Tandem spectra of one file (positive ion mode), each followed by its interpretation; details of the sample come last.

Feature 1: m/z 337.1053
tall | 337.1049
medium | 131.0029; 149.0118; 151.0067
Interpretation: Ion formula C18H18NaO5+; adduct and structure open. This ion alone may not settle the call. Retention 310 s.

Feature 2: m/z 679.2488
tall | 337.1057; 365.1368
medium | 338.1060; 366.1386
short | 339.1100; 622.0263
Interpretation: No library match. Tentative formulas, best first: C33H40N2NaO12+, score 0.11. Retention 374 s.

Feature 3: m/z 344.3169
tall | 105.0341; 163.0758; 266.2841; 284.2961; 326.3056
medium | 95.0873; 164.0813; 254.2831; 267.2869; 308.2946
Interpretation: A weak lead: Cer 20:0;O2, C20H41NO3, [M+H]+. (p = 0.70). Retention 468 s.
Assigned peaks: m/z 326.3056 C20H40NO2+ (loss of H2O) | m/z 308.2946 C20H38NO+ (loss of 2 H2O) | m/z 284.2961 C18H38NO+ (loss of C2H4O2) | m/z 266.2841 C18H36N+ (loss of C2H6O3)

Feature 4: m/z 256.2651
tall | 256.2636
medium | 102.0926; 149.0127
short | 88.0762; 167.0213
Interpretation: Ion formula probably C16H34NO+. Retention 497 s.

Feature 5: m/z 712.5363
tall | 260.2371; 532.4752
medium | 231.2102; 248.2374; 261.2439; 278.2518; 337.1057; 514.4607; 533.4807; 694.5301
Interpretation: A weak lead: HexCer 34:3;O3, C40H73NO9, [M+H]+. (p = 0.60). Retention 575 s.
Assigned peaks: m/z 533.4807 C34H63NO3+• | m/z 532.4752 C34H62NO3+ | m/z 261.2439 C15H33O3+ | m/z 260.2371 C18H30N+ | m/z 248.2374 C17H30N+

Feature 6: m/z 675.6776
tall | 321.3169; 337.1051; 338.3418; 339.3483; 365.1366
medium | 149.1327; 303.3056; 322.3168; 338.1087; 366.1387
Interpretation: Ion formula C44H87N2O2+; adduct and structure open. Retention 585 s.

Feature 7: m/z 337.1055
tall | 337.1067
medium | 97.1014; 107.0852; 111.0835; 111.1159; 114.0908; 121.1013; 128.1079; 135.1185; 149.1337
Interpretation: Ion formula probably C18H18NaO5+. This scan alone may not settle the call. Retention 587 s.

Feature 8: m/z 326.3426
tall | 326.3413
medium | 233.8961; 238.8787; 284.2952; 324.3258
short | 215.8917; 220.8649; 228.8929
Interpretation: Ion formula C21H44NO+; adduct and structure open. This scan alone may not settle the call. Retention 590 s.

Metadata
Source given for the study: food metagenome
Instrument: maXis
Beverage category: kombucha
Material: blueberry kombucha (homemade)
Extract: ethanol extraction
Method: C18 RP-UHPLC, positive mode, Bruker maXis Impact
Project: GFOP beverage
Accession: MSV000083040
